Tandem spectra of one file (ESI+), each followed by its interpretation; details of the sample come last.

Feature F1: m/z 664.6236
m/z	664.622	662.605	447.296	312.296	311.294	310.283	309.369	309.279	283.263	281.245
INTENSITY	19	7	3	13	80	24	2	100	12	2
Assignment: Best ion formula, uncertain: C42H82NO4+. This scan alone may not settle the call. Estimated probability 0.72. Elutes at 583 s.
Chance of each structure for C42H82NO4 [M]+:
10% CCCCCCCCC=CCCCCCCCC(=O)OCC[N+](C)(C)CCOC(=O)CCCCCCCCCCCCCCCCC (in silico)
90% none of these
Assigned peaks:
664.622 precursor
311.294 C20H39O2+
309.279 C20H37O2+
283.263 C18H35O2+

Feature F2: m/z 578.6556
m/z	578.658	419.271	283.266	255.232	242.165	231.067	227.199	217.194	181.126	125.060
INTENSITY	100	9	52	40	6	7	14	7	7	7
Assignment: Best ion formula, uncertain: C40H84N+. This scan alone may not settle the call. Some main peaks are unassigned, so the spectrum may be mixed. Elutes at 588 s.

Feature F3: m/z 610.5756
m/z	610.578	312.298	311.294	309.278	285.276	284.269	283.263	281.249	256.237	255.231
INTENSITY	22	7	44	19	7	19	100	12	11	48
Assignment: Best ion formula, uncertain: C38H76NO4+. Estimated probability 0.82. Elutes at 584 s.
Chance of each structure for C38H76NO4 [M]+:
31% bis(2-hexadecanoyloxyethyl)-dimethylazanium, CCCCCCCCCCCCCCCC(=O)OCC[N+](C)(C)CCOC(=O)CCCCCCCCCCCCCCC
69% none of these
Assigned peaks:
610.578 precursor
311.294 C20H39O2+
309.278 C20H37O2+
283.263 C18H35O2+
281.249 C18H33O2+
255.231 C16H31O2+

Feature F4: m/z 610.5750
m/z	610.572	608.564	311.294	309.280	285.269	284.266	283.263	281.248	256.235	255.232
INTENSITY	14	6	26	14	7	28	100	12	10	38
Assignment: Best ion formula, uncertain: C38H76NO4+. Estimated probability 0.82. Elutes at 592 s.
Chance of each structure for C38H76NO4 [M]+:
31% bis(2-hexadecanoyloxyethyl)-dimethylazanium, CCCCCCCCCCCCCCCC(=O)OCC[N+](C)(C)CCOC(=O)CCCCCCCCCCCCCCC
69% none of these
Assigned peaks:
311.294 C20H39O2+
309.280 C20H37O2+
283.263 C18H35O2+
281.248 C18H33O2+
255.232 C16H31O2+

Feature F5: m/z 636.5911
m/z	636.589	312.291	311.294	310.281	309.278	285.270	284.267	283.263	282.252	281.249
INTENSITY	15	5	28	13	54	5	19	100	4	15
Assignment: C40H78NO4+; most likely C40H78NO4 as [M]+. No structure assigned. Estimated probability 0.85. Elutes at 591 s.
Chance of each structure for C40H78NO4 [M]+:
21% CCCCCCCCC=CCCCCCCCC(=O)OCC[N+](C)(C)CCOC(=O)CCCCCCCCCCCCCCC (in silico)
79% none of these
Assigned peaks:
636.589 precursor
312.291 C19H38NO2+
311.294 C20H39O2+
309.278 C20H37O2+
283.263 C18H35O2+
281.249 C18H33O2+

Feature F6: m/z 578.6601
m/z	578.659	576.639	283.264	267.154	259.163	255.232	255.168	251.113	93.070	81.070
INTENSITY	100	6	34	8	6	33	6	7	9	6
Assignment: Best ion formula, uncertain: C40H84N+. This scan alone may not settle the call. Elutes at 580 s.

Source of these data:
Organism: Homo sapiens
MS platform: maXis
Treatment: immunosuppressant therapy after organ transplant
Side: Right
Material: hand skin swab
Time: lab visit
Extract: methanol 100%
Method: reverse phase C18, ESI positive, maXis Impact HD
Clinical group: transplant recipients, chronic illness
Project: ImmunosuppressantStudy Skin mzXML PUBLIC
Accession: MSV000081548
